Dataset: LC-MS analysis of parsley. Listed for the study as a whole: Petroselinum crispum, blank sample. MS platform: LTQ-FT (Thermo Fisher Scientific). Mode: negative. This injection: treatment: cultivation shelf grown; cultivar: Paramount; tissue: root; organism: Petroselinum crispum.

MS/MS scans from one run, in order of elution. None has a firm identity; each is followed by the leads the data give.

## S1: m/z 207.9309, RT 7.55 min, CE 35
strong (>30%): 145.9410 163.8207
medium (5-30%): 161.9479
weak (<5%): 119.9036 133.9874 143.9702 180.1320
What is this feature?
Reads as inorganic or metal-containing ion. (p = 0.65)

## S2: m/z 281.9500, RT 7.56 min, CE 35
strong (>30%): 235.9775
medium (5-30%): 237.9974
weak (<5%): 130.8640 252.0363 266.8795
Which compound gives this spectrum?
Reads as inorganic or metal-containing ion. (p = 0.65)

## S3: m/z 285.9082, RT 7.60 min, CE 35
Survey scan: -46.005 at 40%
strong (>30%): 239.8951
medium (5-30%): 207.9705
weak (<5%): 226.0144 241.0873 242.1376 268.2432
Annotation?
Reads as inorganic or metal-containing ion. (p = 0.65)

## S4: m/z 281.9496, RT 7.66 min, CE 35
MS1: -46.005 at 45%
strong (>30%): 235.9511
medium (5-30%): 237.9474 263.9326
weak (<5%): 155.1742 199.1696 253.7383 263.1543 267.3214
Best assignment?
Reads as inorganic or metal-containing ion. (p = 0.65)

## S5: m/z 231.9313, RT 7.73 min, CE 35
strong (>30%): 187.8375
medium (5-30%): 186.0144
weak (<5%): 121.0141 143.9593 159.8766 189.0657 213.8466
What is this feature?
Reads as inorganic or metal-containing ion. (p = 0.65)

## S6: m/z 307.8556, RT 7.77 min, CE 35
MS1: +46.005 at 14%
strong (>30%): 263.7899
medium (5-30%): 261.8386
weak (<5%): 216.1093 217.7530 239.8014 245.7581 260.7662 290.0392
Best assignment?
Reads as inorganic or metal-containing ion. (p = 0.65)

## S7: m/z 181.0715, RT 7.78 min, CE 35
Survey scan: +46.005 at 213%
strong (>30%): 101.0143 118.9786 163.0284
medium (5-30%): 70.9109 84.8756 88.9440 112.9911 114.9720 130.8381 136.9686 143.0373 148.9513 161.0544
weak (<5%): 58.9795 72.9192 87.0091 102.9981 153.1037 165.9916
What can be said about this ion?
Best ion formula, uncertain: C6H13O6-. Some main peaks are unassigned, so the spectrum may be mixed.

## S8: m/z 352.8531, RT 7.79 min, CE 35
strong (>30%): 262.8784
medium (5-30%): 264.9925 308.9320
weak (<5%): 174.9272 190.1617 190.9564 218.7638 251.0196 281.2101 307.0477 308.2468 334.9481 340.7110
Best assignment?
Reads as inorganic or metal-containing ion. (p = 0.65)

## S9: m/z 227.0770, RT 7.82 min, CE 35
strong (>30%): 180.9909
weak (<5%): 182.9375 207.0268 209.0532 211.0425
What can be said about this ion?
The ion is C7H15O8-. A better scan would help confirm this. Some main peaks are unassigned, so the spectrum may be mixed. The spectrum may be mixed.

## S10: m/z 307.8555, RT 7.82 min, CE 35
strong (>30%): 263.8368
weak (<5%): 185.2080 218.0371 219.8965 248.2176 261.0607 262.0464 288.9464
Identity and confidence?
The ion is C7H4Br2NO3-. A better scan would help confirm this. Some main peaks are unassigned, so the spectrum may be mixed.

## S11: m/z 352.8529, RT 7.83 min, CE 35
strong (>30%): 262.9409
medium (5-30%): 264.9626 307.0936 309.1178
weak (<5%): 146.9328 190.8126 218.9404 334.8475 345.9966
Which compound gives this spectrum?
Reads as inorganic or metal-containing ion. (p = 0.65)

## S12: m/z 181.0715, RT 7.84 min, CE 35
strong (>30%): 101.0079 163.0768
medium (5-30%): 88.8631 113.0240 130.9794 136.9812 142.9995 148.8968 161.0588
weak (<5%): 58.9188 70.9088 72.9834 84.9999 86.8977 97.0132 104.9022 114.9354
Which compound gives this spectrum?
Best ion formula, uncertain: C6H13O6-. A better scan would help confirm this. Some main peaks are unassigned, so the spectrum may be mixed. The spectrum may be mixed.

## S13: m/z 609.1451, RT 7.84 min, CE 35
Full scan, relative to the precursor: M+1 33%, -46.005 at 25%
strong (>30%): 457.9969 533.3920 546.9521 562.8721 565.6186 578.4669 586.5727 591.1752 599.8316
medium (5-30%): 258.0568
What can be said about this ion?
Best ion formula, uncertain: C27H29O16-. Some main peaks are unassigned, so the spectrum may be mixed.

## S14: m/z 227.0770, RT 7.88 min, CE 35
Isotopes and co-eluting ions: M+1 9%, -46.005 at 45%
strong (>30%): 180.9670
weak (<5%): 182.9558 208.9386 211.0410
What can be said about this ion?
The ion is C7H15O8-. A better scan would help confirm this. Some main peaks are unassigned, so the spectrum may be mixed.

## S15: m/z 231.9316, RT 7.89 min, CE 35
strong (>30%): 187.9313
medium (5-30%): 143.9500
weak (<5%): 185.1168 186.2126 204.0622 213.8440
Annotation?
Reads as inorganic or metal-containing ion. (p = 0.65)

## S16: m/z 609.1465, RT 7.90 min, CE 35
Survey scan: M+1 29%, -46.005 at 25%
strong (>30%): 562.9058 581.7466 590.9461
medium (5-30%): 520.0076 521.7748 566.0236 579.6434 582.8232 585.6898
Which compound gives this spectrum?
Best ion formula, uncertain: C27H29O16-. Some main peaks are unassigned, so the spectrum may be mixed.

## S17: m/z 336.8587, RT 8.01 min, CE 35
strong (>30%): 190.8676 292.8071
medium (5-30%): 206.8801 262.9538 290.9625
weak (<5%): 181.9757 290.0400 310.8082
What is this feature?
Reads as inorganic or metal-containing ion. (p = 0.65)

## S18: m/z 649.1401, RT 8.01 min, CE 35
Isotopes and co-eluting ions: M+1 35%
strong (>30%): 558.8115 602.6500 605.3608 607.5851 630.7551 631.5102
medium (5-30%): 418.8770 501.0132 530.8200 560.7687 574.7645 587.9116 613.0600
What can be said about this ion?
Reads as inorganic or metal-containing ion. (p = 0.65)

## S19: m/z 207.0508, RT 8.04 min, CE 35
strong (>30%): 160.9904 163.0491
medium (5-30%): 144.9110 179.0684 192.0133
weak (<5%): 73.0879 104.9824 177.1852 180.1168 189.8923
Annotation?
Best ion formula, uncertain: C7H11O7-. Some main peaks are unassigned, so the spectrum may be mixed.
